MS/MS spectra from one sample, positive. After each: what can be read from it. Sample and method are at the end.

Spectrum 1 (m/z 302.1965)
strong (>30%): 102.091 [C5H12NO+] 302.197 [C15H28NO5+ precursor]
medium (5-30%): 81.070 [C6H9+] 123.117 [C9H15+] 240.123 [C12H18NO4+ (loss of C3H10O)]
weak (<5%): 84.081 [C5H10N+] 128.107 257.150
Interpretation: Tentatively CC1(C)CC(OC(=O)CCC(=O)O)CC(C)(C)N1CCO (C15H27NO5, [M+H]+). Estimated probability 0.65. Eluted at 2.3 min.
Ranked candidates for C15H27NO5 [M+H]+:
- CC1(C)CC(OC(=O)CCC(=O)O)CC(C)(C)N1CCO (65%)
- CC1(C)CC(O)CC(C)(C)N1CCOC(=O)CCC(=O)O (5%)
- CCON1C(C)(C)CC(OC(=O)CCC(=O)O)CC1(C)C (4%)
- CC(O)N1C(C)(C)CC(OC(=O)CCC(=O)O)CC1(C)C (3%)
- none of these (23%)

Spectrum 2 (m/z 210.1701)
strong (>30%): 89.060 [C4H9O2+] 107.070 [C4H11O3+]
medium (5-30%): 87.044 [C4H7O2+] 149.060 175.097
weak (<5%): 115.075 133.076 150.103 164.071 174.055 174.103 192.065 192.099
Interpretation: Tentative composition C9H24NO4+. Estimated probability 0.68. Eluted at 2.2 min.

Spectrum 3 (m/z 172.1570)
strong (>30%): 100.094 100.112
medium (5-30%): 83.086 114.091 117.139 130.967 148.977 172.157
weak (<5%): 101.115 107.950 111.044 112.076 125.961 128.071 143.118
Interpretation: By mass alone: 117.139 C6H17N2+, 114.091 C6H12NO+, 100.112 C6H14N+. Eluted at 1.9 min.

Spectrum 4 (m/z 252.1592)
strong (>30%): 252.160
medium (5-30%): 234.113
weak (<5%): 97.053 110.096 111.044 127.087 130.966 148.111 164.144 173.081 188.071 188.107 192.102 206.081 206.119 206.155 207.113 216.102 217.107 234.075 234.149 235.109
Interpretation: Tentative composition C14H22NO3+. Eluted at 2.1 min.

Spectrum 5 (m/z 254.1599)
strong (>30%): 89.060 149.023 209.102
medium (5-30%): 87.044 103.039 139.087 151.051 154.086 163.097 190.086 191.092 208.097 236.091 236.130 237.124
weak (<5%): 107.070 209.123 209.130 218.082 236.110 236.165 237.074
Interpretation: Tentative composition C10H24NO6+. Eluted at 2.0 min.

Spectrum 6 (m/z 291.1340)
strong (>30%): 291.134 [C15H19N2O4+ precursor]
medium (5-30%): 145.065 [C10H9O+] 169.098 [C8H13N2O2+] 179.082 [C9H11N2O2+] 193.097 [C10H13N2O2+ (loss of C5H6O2)] 249.145 255.113 [C15H15N2O2+ (loss of 2 H2O)] 273.123 [C15H17N2O3+ (loss of H2O)]
weak (<5%): 88.076 [C4H10NO+] 119.086 [C9H11+] 136.075 [C8H10NO+] 137.071 [C7H9N2O+] 148.076 [C9H10NO+] 161.107 [C10H13N2+] 181.097 [C9H13N2O2+] 211.108 [C10H15N2O3+ (loss of C5H4O)] 228.101 [C14H14NO2+ (loss of CH5NO2)] 231.134 245.129 [C14H17N2O2+ (loss of CH2O2)] 249.121 256.098 [C15H14NO3+ (loss of H2O + NH3)] 273.093
Interpretation: Ion C15H19N2O4+, likely [M+H]+ of C15H18N2O4; structure open. Estimated probability 0.72. Eluted at 1.9 min.

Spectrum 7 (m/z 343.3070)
strong (>30%): 100.112 [C6H14N+] 343.307 [C18H39N4O2+ precursor]
medium (5-30%): 209.165 227.176 [C12H23N2O2+]
weak (<5%): 83.086 117.139 139.087 325.296 326.280
Interpretation: Tentatively N,N'-bis(6-aminohexyl)hexanediamide, NCCCCCCNC(=O)CCCCC(=O)NCCCCCCN (C18H38N4O2, [M+H]+). Estimated probability 0.58. Eluted at 1.7 min.
Ranked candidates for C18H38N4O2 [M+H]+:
- N,N'-bis(6-aminohexyl)hexanediamide, NCCCCCCNC(=O)CCCCC(=O)NCCCCCCN (58%)
- none of these (42%)

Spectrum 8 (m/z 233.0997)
strong (>30%): 215.089 [C8H16NaO5+ (loss of H2O)] 233.099 [C8H18NaO6+ precursor]
Interpretation: Tentative composition C8H18NaO6+. This scan alone may not settle the call. Estimated probability 0.75. Eluted at 1.6 min.

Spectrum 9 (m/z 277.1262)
strong (>30%): 259.116 [C10H20NaO6+ (loss of H2O)] 277.125 [C10H22NaO7+ precursor]
medium (5-30%): 215.147
weak (<5%): 214.144 231.113 232.174 233.129 260.093
Interpretation: Tentative composition C10H22NaO7+. Another ion of the same compound would help confirm this. Estimated probability 0.79. Eluted at 2.4 min.

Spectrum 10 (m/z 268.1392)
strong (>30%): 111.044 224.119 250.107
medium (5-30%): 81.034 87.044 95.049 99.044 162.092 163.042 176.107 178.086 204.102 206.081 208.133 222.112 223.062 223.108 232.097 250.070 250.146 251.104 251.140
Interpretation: Tentative composition C10H22NO7+. The call may need more than this one scan. Eluted at 2.0 min.

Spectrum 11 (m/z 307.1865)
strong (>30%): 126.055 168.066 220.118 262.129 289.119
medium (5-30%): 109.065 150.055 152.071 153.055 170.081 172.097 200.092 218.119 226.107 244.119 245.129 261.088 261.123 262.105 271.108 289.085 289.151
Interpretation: Losses from the precursor: C2H7N to 262.129. By mass alone: 172.097 C8H14NO3+. Eluted at 2.2 min.

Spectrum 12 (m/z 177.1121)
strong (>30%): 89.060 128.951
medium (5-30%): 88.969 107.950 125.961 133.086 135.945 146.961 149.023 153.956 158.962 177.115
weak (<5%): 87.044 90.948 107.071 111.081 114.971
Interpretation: Composition C8H17O4+; not identified further. Eluted at 1.8 min.

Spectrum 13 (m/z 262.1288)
strong (>30%): 126.055 [C6H8NO2+] 152.071 [C8H10NO2+] 168.066 [C8H10NO3+ (loss of C3H10O3)] 184.097 [C9H14NO3+ (loss of C2H6O3)] 226.107 [C11H16NO4+ (loss of 2 H2O)]
medium (5-30%): 84.045 [C4H6NO+] 102.055 [C4H8NO2+] 123.081 [C8H11O+] 124.076 [C7H10NO+] 126.091 [C7H12NO+] 138.092 [C8H12NO+] 144.066 [C6H10NO3+] 162.076 [C6H12NO4+] 166.086 [C9H12NO2+ (loss of C2H8O4)] 167.071 [C9H11O3+ (loss of C2H9NO3)] 170.081 [C8H12NO3+ (loss of C3H8O3)] 174.113 [C8H16NO3+ (loss of C3H4O3)] 182.081 [C9H12NO3+ (loss of C2H8O3)] 186.076 [C8H12NO4+ (loss of C3H8O2)] 188.093 [C8H14NO4+ (loss of C3H6O2)] 220.118 [C9H18NO5+ (loss of C2H2O)] 244.136
Interpretation: Ion C11H20NO6+, likely [M+H]+ of C11H19NO6; structure open. Estimated probability 0.86. Eluted at 2.3 min.

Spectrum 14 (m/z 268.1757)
strong (>30%): 87.044 [C4H7O2+] 99.044 [C5H7O2+] 117.055 [C5H9O3+] 133.086 [C6H13O3+] 250.108 250.128
medium (5-30%): 83.049 [C5H7O+] 89.060 [C4H9O2+] 103.039 [C4H7O3+] 107.070 [C4H11O3+] 141.055 [C7H9O3+] 151.097 [C6H15O4+] 161.081 166.087 [C9H12NO2+] 180.102 [C10H14NO2+ (loss of CH12O4)] 204.103 205.107 [C9H17O5+ (loss of C2H9NO)] 223.117 [C9H19O6+ (loss of C2H7N)] 232.098 233.100 250.071 250.146
Interpretation: Tentative composition C11H26NO6+. This scan alone may not settle the call. Estimated probability 0.82. Eluted at 2.3 min.

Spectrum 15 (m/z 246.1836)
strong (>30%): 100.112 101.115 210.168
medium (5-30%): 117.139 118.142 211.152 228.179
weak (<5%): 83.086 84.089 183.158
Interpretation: By mass alone: 100.112 C6H14N+. Eluted at 2.1 min.

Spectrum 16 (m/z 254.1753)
strong (>30%): 87.044 [C4H7O2+] 254.175 [C14H24NO3+ precursor]
medium (5-30%): 99.044 [C5H7O2+] 117.055 [C5H9O3+] 131.070 [C6H11O3+] 149.024 219.123
weak (<5%): 89.060 131.034 219.089 236.091 237.129
Interpretation: Tentative composition C14H24NO3+. Estimated probability 0.76. Eluted at 2.3 min.

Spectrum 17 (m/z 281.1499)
strong (>30%): 281.151 [C14H21N2O4+ precursor]
medium (5-30%): 245.129 [C14H17N2O2+ (loss of 2 H2O)] 263.104 263.139 [C14H19N2O3+ (loss of H2O)] 264.124 [C14H18NO4+ (loss of NH3)]
weak (<5%): 110.060 [C6H8NO+] 121.065 [C8H9O+] 165.057 [C12H7N+•] 176.108 [C11H14NO+] 189.090 218.081 [C12H12NO3+ (loss of C2H9NO)] 218.118 [C13H16NO2+ (loss of CH5NO2)] 219.113 [C12H15N2O2+ (loss of C2H6O2)] 220.097 [C12H14NO3+ (loss of C2H7NO)] 221.094 235.108 [C12H15N2O3+ (loss of C2H6O)] 235.143 236.091 [C12H14NO4+ (loss of C2H7N)] 237.124 [C12H17N2O3+ (loss of C2H4O)] 246.112 [C14H16NO3+ (loss of H2O + NH3)] 249.089 264.087
Interpretation: Tentative composition C14H21N2O4+. Estimated probability 0.90. Eluted at 2.2 min.

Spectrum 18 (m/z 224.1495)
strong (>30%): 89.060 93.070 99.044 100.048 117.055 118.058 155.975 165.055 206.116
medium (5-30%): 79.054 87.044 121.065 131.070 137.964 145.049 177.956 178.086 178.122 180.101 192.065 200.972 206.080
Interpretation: Tentative composition C9H22NO5+. Another ion of the same compound would help confirm this. Eluted at 2.2 min.

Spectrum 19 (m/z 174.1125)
strong (>30%): 117.055 [C5H9O3+ (loss of C3H7N)] 128.071 [C6H10NO2+ (loss of C2H6O)] 132.066 [C5H10NO3+ (loss of C3H6)] 174.113 [C8H16NO3+ precursor]
medium (5-30%): 85.029 [C4H5O2+ (loss of C4H11NO)] 86.060 [C4H8NO+ (loss of C4H8O2)] 88.076 [C4H10NO+ (loss of C4H6O2)] 96.044 [C5H6NO+ (loss of C3H10O2)] 100.039 [C4H6NO2+ (loss of C4H10O)] 114.055 [C5H8NO2+ (loss of C3H8O)] 114.091 [C6H12NO+ (loss of C2H4O2)] 142.050 156.066
weak (<5%): 82.029 87.044 89.023 98.060 99.044
Interpretation: Ion C8H16NO3+, likely [M+H]+ of C8H15NO3; structure open. Estimated probability 0.89. Eluted at 1.8 min.

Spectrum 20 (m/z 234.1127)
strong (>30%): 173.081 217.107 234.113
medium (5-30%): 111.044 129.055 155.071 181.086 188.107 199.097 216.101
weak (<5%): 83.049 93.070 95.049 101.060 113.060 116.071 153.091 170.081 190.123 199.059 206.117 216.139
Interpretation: Tentative composition C13H16NO3+. This scan alone may not settle the call. Eluted at 2.2 min.

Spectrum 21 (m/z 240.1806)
strong (>30%): 103.039 [C4H7O3+] 195.123 [C8H19O5+ (loss of C2H7N)]
medium (5-30%): 89.060 [C4H9O2+] 121.050 [C4H9O4+] 133.086 165.076 177.076
weak (<5%): 87.044 99.044 107.070 119.070 147.065 151.097 [C6H15O4+ (loss of C4H11NO)] 177.113 223.080
Interpretation: Ion C10H26NO5+, likely [M+NH4]+ of C10H22O5; structure open. Estimated probability 0.81. Eluted at 2.0 min.

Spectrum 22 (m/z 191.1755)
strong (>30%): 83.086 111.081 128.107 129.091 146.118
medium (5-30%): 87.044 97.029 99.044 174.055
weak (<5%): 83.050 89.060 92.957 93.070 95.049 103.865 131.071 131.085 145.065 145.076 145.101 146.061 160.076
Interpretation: Candidate ion formulas, none certain: C9H23N2O2+, score 0.18. Losses from the precursor: C2H7N to 146.118. By mass alone: 146.118 C7H16NO2+, 83.086 C6H11+. Eluted at 2.2 min.

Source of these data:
Source given for the study: environmental samples
Mass spectrometer: Q Exactive
Material: reef water dissolved organic matter
Setting: coral reef
Project: Moorea2021 Diel PearlJam Recharge
Repository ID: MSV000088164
